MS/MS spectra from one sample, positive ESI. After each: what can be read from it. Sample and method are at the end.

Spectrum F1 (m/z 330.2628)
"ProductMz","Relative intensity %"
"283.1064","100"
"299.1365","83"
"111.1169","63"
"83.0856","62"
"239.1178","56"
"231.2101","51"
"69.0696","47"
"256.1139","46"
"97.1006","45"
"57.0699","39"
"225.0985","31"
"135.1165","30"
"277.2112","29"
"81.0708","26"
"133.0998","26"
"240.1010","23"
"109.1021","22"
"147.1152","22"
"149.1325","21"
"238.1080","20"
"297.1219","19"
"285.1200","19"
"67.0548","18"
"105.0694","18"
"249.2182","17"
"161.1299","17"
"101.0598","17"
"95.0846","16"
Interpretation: Best ion formula, uncertain: C18H36NO4+.

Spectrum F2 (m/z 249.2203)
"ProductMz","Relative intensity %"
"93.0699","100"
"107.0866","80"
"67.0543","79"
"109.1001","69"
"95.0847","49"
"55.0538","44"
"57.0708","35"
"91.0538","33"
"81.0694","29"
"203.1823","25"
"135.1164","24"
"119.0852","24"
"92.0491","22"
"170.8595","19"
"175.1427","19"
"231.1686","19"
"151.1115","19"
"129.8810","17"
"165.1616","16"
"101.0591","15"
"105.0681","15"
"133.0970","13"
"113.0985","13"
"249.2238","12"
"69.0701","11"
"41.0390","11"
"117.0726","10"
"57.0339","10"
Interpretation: Best ion formula, uncertain: C17H29O+. This spectrum alone may not be enough to confirm it.
Peak assignments: 41.0390: C3H5+; 55.0538: C4H7+; 57.0339: C3H5O+; 67.0543: C5H7+; 69.0701: C5H9+; 81.0694: C6H9+; 91.0538: C7H7+; 93.0699: C7H9+; 95.0847: C7H11+; 109.1001: C8H13+; 119.0852: C9H11+; 135.1164: C10H15+; 151.1115: C10H15O+ (loss of C7H14); 249.2238: precursor

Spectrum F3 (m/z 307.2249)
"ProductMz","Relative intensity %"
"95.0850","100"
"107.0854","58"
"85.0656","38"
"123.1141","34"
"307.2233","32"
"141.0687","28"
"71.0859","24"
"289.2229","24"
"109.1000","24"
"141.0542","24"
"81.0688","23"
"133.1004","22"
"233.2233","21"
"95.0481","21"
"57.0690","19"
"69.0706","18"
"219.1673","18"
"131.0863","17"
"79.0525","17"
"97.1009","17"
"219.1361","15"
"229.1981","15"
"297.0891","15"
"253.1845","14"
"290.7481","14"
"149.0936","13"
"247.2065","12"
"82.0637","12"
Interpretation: Losses from the precursor: C2H2O3 to 233.2233. Low-mass fragments fit 141.0542 C7H9O3+, 107.0854 C8H11+, 97.1009 C7H13+, 95.0850 C7H11+. No confident formula. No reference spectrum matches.

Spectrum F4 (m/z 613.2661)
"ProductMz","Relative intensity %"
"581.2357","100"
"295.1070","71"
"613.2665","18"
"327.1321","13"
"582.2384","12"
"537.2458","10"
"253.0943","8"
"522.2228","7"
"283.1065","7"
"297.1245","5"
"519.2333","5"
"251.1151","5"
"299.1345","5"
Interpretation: Likely formula C34H36N4O7 ([M+H]+, ion C34H37N4O7+).

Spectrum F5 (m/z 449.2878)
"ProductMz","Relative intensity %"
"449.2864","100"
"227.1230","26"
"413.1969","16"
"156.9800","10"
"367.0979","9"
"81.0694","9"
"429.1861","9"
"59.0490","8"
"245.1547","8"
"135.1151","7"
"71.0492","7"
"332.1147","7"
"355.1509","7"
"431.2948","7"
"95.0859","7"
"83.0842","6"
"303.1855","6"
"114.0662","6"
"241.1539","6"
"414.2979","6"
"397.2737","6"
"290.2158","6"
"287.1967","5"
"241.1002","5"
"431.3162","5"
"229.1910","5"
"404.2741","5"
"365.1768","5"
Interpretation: Low-mass fragments fit 114.0662 C4H8N3O+, 95.0859 C7H11+, 81.0694 C6H9+, 71.0492 C4H7O+, 59.0490 C3H7O+. No confident formula. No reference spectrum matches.

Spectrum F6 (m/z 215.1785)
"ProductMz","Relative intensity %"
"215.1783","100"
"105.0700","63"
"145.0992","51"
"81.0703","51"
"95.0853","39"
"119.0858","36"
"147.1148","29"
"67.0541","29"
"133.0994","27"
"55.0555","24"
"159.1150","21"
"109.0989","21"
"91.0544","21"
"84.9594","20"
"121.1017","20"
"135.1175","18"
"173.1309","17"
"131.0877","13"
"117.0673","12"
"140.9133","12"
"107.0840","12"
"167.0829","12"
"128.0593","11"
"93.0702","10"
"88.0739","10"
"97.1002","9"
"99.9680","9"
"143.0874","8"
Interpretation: Best ion formula, uncertain: C16H23+. This spectrum alone may not be enough to confirm it.

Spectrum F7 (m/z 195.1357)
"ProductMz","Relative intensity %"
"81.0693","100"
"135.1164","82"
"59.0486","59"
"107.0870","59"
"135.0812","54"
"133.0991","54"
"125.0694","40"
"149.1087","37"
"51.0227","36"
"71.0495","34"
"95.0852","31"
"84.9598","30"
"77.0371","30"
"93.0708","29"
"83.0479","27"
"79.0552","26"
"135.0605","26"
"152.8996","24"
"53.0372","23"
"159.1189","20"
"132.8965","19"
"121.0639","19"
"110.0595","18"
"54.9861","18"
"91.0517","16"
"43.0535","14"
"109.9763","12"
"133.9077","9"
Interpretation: Low-mass fragments fit 135.1164 C10H15+, 95.0852 C7H11+, 71.0495 C4H7O+, 59.0486 C3H7O+. No confident formula. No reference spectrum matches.

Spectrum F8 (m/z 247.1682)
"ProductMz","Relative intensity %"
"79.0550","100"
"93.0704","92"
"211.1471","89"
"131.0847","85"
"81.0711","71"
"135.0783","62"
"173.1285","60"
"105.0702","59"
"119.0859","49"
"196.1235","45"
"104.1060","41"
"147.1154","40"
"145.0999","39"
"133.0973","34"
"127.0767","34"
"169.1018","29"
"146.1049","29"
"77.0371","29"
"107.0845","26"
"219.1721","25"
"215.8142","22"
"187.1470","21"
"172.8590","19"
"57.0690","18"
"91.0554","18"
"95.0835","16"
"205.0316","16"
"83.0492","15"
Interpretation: Losses from the precursor: CO to 219.1721, 2 H2O to 211.1471, C2H4O2 to 187.1470. Low-mass fragments fit 105.0702 C8H9+, 83.0492 C5H7O+. No confident formula. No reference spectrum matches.

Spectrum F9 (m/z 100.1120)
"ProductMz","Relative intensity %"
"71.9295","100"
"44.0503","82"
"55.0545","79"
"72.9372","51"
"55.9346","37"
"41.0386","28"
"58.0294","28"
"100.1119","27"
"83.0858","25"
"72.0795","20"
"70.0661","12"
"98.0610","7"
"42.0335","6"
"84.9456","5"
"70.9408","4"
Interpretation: Likely formula C6H13N ([M+H]+, ion C6H14N+).

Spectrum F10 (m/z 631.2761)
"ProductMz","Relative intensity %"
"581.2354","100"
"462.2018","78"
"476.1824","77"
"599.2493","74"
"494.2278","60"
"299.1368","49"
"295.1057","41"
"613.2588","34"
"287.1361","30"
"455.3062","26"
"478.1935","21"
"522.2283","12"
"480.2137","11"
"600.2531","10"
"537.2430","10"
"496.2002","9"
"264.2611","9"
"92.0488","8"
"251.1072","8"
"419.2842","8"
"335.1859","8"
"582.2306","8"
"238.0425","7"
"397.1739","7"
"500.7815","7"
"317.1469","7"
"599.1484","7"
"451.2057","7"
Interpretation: Likely formula C34H38N4O8 ([M+H]+, ion C34H39N4O8+).
Peak assignments: 92.0488: C6H6N+; 251.1072: C17H15O2+; 287.1361: C13H21NO6+•; 299.1368: C14H21NO6+•; 335.1859: C20H23N4O+; 451.2057: C22H31N2O8+; 455.3062: C31H39N2O+; 462.2018: C26H28N3O5+; 494.2278: C27H32N3O6+; 496.2002: C33H26N3O2+; 522.2283: C33H32NO5+; 599.2493: C33H35N4O7+ (loss of CH4O)

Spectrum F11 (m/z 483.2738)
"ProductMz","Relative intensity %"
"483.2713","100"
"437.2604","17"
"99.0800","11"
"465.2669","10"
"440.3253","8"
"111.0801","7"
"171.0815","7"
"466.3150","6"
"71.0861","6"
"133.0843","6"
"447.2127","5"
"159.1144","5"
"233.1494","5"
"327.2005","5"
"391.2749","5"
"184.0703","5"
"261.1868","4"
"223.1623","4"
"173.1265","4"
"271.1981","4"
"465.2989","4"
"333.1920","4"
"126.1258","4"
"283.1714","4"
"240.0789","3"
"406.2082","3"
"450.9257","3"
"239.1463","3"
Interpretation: Low-mass fragments fit 111.0801 C7H11O+, 99.0800 C6H11O+. No confident formula. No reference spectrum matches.

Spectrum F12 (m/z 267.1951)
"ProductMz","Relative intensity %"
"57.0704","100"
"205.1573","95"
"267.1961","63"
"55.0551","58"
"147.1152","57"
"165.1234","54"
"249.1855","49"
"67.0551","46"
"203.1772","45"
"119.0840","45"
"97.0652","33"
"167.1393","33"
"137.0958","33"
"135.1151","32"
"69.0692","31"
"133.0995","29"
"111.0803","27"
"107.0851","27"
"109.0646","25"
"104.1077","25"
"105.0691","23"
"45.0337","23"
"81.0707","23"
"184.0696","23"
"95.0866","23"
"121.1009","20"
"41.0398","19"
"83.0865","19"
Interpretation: Composition C16H27O3+; not identified further.

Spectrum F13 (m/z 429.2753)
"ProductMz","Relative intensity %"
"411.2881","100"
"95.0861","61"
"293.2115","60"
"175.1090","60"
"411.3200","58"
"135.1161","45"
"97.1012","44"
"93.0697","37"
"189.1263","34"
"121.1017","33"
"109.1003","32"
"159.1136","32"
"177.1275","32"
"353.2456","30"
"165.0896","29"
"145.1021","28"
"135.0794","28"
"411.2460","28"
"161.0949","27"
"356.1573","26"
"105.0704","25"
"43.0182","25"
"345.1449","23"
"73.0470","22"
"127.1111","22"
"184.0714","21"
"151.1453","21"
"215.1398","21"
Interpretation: Low-mass fragments fit 127.1111 C8H15O+, 97.1012 C7H13+, 93.0697 C7H9+, 43.0182 C2H3O+. No confident formula. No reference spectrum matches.

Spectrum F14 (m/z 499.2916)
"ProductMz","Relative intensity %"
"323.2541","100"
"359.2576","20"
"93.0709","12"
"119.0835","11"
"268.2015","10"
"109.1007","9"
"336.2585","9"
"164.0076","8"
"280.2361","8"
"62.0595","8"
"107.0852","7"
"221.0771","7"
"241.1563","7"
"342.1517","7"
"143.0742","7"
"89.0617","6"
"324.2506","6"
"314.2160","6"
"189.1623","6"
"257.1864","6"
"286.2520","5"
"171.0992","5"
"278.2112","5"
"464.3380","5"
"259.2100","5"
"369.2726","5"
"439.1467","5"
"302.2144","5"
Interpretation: Low-mass fragments fit 109.1007 C8H13+, 107.0852 C8H11+, 62.0595 C2H8NO+. No confident formula. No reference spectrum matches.

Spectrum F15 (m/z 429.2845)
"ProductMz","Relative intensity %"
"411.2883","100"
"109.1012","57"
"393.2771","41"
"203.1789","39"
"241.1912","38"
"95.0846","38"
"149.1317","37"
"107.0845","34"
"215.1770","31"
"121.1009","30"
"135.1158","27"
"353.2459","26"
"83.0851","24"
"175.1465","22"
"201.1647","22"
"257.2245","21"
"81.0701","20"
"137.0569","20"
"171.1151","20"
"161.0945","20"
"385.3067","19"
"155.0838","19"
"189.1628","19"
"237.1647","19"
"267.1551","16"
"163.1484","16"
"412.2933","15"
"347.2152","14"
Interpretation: Low-mass fragments fit 163.1484 C12H19+, 121.1009 C9H13+, 109.1012 C8H13+, 83.0851 C6H11+, 81.0701 C6H9+. No confident formula. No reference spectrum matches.

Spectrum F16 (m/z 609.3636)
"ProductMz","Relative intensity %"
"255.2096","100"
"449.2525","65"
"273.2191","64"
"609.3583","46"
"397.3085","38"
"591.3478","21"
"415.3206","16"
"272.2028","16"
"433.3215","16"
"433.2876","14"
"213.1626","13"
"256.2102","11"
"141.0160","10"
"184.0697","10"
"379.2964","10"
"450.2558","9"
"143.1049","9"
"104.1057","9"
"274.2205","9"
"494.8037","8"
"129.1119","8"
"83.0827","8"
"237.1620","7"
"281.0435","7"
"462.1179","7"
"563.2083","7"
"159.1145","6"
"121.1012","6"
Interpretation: Best ion formula, uncertain: C33H53O10+. This spectrum alone may not be enough to confirm it.
Peak assignments: 121.1012: C9H13+; 213.1626: C16H21+; 255.2096: C19H27+; 281.0435: C16H9O5+; 397.3085: C27H41O2+; 415.3206: C27H43O3+; 449.2525: C25H37O7+; 609.3583: precursor

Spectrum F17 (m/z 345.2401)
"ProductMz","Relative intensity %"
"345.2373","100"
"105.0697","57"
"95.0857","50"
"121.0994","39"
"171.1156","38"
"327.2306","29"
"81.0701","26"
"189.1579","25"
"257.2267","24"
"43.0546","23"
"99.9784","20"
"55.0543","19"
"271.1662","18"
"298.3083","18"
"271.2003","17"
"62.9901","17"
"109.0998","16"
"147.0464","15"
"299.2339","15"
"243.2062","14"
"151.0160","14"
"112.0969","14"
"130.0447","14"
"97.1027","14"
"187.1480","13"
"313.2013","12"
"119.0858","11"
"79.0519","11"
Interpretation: Losses from the precursor: CH2O2 to 299.2339. Low-mass fragments fit 119.0858 C9H11+, 105.0697 C8H9+, 95.0857 C7H11+, 81.0701 C6H9+, 55.0543 C4H7+, 43.0546 C3H7+. No confident formula. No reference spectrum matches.

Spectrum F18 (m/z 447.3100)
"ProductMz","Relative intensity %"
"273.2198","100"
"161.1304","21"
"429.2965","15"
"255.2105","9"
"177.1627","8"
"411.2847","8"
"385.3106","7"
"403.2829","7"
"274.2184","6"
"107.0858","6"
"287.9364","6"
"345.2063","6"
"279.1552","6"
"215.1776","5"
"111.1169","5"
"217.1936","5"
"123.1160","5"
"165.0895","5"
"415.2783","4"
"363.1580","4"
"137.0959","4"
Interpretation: Likely formula C27H42O5 ([M+H]+, ion C27H43O5+).

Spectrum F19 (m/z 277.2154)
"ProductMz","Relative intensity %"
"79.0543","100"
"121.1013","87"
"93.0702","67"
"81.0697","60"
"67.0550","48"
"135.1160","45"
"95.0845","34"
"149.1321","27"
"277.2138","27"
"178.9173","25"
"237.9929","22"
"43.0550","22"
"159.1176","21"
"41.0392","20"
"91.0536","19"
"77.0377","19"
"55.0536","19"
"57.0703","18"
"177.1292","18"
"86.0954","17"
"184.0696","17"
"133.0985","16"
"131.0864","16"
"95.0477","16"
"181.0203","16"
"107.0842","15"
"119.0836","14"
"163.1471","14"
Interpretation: Low-mass fragments fit 149.1321 C11H17+, 121.1013 C9H13+, 93.0702 C7H9+, 91.0536 C7H7+, 81.0697 C6H9+, 79.0543 C6H7+, 57.0703 C4H9+. No confident formula. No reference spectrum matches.

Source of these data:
Species: Homo sapiens
Instrument: 6545 Q-TOF LC/MS
Title: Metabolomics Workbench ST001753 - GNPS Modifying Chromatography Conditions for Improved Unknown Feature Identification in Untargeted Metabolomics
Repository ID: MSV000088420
